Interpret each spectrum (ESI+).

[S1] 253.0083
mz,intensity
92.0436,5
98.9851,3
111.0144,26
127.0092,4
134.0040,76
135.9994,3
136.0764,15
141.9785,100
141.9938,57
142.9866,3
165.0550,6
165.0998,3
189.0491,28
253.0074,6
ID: Tentative composition C8H10N2NaO2S2+. RT 1.5 min.
Peak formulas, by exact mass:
  111.0144 C5H5NS+•
  134.0040 C5H5NNaS+
  136.0764 C8H10NO+
  141.9785 C5H4NS2+
  141.9938 C3H5NNaO2S+
  253.0074 C8H10N2NaO2S2+ (precursor)

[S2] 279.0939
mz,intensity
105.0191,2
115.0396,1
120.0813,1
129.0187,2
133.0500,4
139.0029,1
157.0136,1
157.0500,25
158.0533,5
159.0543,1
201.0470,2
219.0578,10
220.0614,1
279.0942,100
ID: Tentative composition C18H16OP+. RT 1.5 min.

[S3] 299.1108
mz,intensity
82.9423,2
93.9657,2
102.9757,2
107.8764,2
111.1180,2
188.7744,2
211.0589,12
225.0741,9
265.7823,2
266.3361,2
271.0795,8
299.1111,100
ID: [M+Na]+ of C12H20O7, probably Triethyl citrate, CCOC(=O)CC(O)(CC(=O)OCC)C(=O)OCC. Class: Carboxylic acids and derivatives. RT 1.9 min.
Peak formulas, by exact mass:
  111.1180 C8H15+
  211.0589 C8H12NaO5+ loss of C4H8O2
  225.0741 C9H14NaO5+ loss of C3H6O2
  271.0795 C10H16NaO7+ loss of C2H4
  299.1111 C12H20NaO7+ (precursor)
Candidates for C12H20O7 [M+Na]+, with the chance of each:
  89% Triethyl citrate, CCOC(=O)CC(O)(CC(=O)OCC)C(=O)OCC
  11% none of these

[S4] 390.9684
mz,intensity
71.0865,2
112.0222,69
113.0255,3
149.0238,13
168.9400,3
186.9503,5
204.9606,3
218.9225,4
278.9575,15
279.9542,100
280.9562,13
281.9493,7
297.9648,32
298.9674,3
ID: Reads as inorganic or metal-containing ion. RT 2.1 min.

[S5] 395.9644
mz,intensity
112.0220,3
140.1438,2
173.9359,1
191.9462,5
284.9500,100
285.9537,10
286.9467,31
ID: Reads as inorganic or metal-containing ion. RT 2.1 min.

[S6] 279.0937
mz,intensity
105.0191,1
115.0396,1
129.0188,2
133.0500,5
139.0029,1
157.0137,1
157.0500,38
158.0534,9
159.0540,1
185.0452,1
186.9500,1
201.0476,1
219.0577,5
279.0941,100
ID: Tentative composition C18H16OP+. RT 2.2 min.

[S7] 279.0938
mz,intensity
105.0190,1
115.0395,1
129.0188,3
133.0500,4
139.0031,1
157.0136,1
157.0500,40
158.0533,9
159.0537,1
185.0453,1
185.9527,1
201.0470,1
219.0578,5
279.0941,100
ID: Tentative composition C18H16OP+. RT 3.0 min.

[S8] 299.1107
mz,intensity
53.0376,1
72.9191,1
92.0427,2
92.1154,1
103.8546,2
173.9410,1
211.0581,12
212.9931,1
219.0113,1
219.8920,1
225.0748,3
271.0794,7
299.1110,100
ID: [M+Na]+ of C12H20O7, probably Triethyl citrate, CCOC(=O)CC(O)(CC(=O)OCC)C(=O)OCC. Class: Carboxylic acids and derivatives. This scan alone may not settle the call. RT 4.6 min.
Peak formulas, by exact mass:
  211.0581 C8H12NaO5+ loss of C4H8O2
  225.0748 C9H14NaO5+ loss of C3H6O2
  271.0794 C10H16NaO7+ loss of C2H4
  299.1110 C12H20NaO7+ (precursor)
Candidates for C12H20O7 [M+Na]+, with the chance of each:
  83% Triethyl citrate, CCOC(=O)CC(O)(CC(=O)OCC)C(=O)OCC
  17% none of these

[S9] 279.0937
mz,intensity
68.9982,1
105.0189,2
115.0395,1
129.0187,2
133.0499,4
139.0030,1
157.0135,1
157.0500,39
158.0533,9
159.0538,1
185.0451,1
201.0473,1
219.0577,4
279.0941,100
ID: Tentative composition C18H16OP+. RT 4.6 min.

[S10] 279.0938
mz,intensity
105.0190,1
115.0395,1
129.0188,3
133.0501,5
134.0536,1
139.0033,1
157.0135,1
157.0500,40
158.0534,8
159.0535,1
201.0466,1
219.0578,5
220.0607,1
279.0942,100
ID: Tentative composition C18H16OP+. RT 5.0 min.

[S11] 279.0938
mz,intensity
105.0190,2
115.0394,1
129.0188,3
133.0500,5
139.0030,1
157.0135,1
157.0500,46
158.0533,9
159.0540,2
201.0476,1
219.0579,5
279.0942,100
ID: Tentative composition C18H16OP+. RT 5.3 min.

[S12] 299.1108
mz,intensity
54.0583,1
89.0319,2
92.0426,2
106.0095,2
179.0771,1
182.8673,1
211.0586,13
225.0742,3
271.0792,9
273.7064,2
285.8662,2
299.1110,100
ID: [M+Na]+ of C12H20O7; probably Triethyl citrate, CCOC(=O)CC(O)(CC(=O)OCC)C(=O)OCC or a near isomer. Class: Carboxylic acids and derivatives. This scan alone may not settle the call. RT 5.5 min.
Peak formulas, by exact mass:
  211.0586 C8H12NaO5+ loss of C4H8O2
  225.0742 C9H14NaO5+ loss of C3H6O2
  271.0792 C10H16NaO7+ loss of C2H4
  299.1110 C12H20NaO7+ (precursor)
Candidates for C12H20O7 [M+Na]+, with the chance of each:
  38% Triethyl citrate, CCOC(=O)CC(O)(CC(=O)OCC)C(=O)OCC
  62% none of these

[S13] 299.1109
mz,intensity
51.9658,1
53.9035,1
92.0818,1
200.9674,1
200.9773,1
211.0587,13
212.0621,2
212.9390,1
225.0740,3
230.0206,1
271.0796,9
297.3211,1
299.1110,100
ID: [M+Na]+ of C12H20O7, probably Triethyl citrate, CCOC(=O)CC(O)(CC(=O)OCC)C(=O)OCC. Class: Carboxylic acids and derivatives. This scan alone may not settle the call. RT 5.9 min.
Peak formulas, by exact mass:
  211.0587 C8H12NaO5+ loss of C4H8O2
  225.0740 C9H14NaO5+ loss of C3H6O2
  271.0796 C10H16NaO7+ loss of C2H4
  299.1110 C12H20NaO7+ (precursor)
Candidates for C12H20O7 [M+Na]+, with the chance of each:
  89% Triethyl citrate, CCOC(=O)CC(O)(CC(=O)OCC)C(=O)OCC
  11% none of these

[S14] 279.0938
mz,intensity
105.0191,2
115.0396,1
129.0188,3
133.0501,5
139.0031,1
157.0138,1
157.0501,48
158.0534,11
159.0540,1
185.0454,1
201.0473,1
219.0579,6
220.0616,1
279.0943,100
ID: Tentative composition C18H16OP+. RT 6.1 min.

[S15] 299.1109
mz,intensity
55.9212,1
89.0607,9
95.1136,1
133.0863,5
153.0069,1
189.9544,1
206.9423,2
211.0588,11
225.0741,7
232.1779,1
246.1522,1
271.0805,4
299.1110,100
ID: [M+Na]+ of C12H20O7; best candidate, uncertain: Triethyl citrate, CCOC(=O)CC(O)(CC(=O)OCC)C(=O)OCC. Class: Carboxylic acids and derivatives. RT 6.4 min.
Peak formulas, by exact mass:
  89.0607 C4H9O2+
  133.0863 C6H13O3+
  211.0588 C8H12NaO5+ loss of C4H8O2
  225.0741 C9H14NaO5+ loss of C3H6O2
  271.0805 C10H16NaO7+ loss of C2H4
  299.1110 C12H20NaO7+ (precursor)
Candidates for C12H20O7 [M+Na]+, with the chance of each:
  52% Triethyl citrate, CCOC(=O)CC(O)(CC(=O)OCC)C(=O)OCC
  48% none of these

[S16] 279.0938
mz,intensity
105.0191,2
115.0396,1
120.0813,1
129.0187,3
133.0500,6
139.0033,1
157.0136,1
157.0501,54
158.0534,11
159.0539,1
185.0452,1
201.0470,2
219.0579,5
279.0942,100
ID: Tentative composition C18H16OP+. RT 6.4 min.

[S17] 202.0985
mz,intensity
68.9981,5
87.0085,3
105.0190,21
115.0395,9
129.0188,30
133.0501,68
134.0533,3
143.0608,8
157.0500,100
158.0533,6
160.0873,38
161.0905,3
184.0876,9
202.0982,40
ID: Neutral losses: C2H2O to 160.0873. Low-mass fragments fit 160.0873 C9H10N3+, 143.0608 C9H7N2+. RT 6.5 min.

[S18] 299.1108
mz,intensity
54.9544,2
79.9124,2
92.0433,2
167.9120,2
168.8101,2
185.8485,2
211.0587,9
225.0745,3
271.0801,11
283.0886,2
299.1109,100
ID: Triethyl citrate, CCOC(=O)CC(O)(CC(=O)OCC)C(=O)OCC or a close isomer (C12H20O7, [M+Na]+). Class: Carboxylic acids and derivatives. This scan alone may not settle the call. RT 6.8 min.
Peak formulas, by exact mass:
  211.0587 C8H12NaO5+ loss of C4H8O2
  225.0745 C9H14NaO5+ loss of C3H6O2
  271.0801 C10H16NaO7+ loss of C2H4
  299.1109 C12H20NaO7+ (precursor)
Candidates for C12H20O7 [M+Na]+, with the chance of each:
  39% Triethyl citrate, CCOC(=O)CC(O)(CC(=O)OCC)C(=O)OCC
  61% none of these

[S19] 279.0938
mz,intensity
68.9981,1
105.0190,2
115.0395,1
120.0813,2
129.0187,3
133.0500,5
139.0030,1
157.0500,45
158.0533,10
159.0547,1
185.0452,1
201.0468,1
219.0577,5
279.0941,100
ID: Tentative composition C18H16OP+. RT 6.8 min.

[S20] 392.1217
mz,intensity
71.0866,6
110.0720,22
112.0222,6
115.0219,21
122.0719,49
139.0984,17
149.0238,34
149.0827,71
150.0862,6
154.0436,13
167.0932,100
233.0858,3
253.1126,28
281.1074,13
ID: Low-mass fragments fit 167.0932 C7H11N4O+, 149.0827 C7H9N4+, 139.0984 C6H11N4+, 122.0719 C6H8N3+, 110.0720 C5H8N3+. Possible markers: 110.0720 (histidine immonium). Ranked ion formulas (unconfirmed): C16H18N5O7+, score 0.15. RT 6.8 min.

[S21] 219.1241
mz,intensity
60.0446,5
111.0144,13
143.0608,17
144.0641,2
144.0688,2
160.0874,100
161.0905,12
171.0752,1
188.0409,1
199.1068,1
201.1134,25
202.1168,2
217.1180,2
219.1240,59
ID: Neutral losses: H2O to 201.1134. Ranked ion formulas (unconfirmed): C11H15N4O+, score 0.57. If right, neutral C11H14N4O, [M+H]+. If C11H15N4O+: assigned ions: 201.1134 C11H13N4+, 160.0874 C9H10N3+, 143.0608 C9H7N2+, 60.0446 C2H6NO+. RT 7.0 min.

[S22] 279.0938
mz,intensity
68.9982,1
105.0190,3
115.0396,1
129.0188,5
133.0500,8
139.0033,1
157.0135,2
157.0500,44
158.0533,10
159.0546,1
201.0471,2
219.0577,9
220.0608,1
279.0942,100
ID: Tentative composition C18H16OP+. RT 7.3 min.

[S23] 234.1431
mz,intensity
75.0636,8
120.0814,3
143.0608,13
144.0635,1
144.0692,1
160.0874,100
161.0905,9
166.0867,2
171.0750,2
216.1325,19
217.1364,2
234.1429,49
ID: Neutral losses: H2O to 216.1325. RT 7.5 min.

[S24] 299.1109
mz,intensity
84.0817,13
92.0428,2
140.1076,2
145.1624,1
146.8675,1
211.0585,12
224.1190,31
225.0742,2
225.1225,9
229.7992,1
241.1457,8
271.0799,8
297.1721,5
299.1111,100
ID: Neutral losses: C2H4 to 271.0799. Low-mass fragments fit 140.1076 C8H14NO+. RT 7.5 min.

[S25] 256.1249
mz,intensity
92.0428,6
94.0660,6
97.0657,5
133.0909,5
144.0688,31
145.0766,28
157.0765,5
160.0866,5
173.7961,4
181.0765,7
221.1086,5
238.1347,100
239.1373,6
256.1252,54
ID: Unassigned. RT 7.5 min.

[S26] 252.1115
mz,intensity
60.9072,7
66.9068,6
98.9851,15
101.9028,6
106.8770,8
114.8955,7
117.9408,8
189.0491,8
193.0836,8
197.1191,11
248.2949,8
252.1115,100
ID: Composition C13H15N3NaO+; not identified further. This ion alone may not settle the call. RT 7.5 min.

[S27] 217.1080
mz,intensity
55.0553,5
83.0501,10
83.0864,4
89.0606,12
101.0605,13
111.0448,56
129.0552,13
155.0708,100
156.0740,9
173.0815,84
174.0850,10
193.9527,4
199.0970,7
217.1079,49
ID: [M+H]+ of C10H16O5; best candidate, uncertain: Lactone G (AA-DEG), O=C1CCCCC(=O)OCCOCCO1. RT 7.6 min.
Peak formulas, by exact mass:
  55.0553 C4H7+
  83.0501 C5H7O+
  83.0864 C6H11+
  89.0606 C4H9O2+
  101.0605 C5H9O2+
  111.0448 C6H7O2+
  129.0552 C6H9O3+ loss of C4H8O2
  155.0708 C8H11O3+ loss of C2H6O2
  173.0815 C8H13O4+ loss of C2H4O
  199.0970 C10H15O4+ loss of H2O
  217.1079 C10H17O5+ (precursor)
Candidates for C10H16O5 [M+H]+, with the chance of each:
  63% Lactone G (AA-DEG), O=C1CCCCC(=O)OCCOCCO1
  37% none of these

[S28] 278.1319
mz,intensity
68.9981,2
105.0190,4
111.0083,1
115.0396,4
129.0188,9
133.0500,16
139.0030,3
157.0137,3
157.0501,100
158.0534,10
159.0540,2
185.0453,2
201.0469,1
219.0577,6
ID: [M+H]+ of C12H20O7; best candidate, uncertain: Triethyl citrate, CCOC(=O)CC(O)(CC(=O)OCC)C(=O)OCC. What was isolated is the M+1 isotope of that ion. RT 7.7 min.

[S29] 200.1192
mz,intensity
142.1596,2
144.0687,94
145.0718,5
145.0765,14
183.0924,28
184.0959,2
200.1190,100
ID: [M+H]+ of C12H13N3; best candidate, uncertain: N-(propan-2-ylideneamino)quinolin-2-amine, CC(C)=NNc1ccc2ccccc2n1. Class: Quinolines and derivatives. RT 7.7 min.
Peak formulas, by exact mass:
  144.0687 C9H8N2+•
  145.0765 C9H9N2+ loss of C3H5N
  183.0924 C12H11N2+ loss of NH3
  200.1190 C12H14N3+ (precursor)
Candidates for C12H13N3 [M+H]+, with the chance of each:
  61% N-(propan-2-ylideneamino)quinolin-2-amine, CC(C)=NNc1ccc2ccccc2n1
  11% N-(propan-2-ylideneamino)quinolin-8-amine, CC(C)=NNc1cccc2cccnc12
  28% none of these

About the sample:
Organism: Homo sapiens
Acquired on: Q Exactive
Material: cultured cells
Data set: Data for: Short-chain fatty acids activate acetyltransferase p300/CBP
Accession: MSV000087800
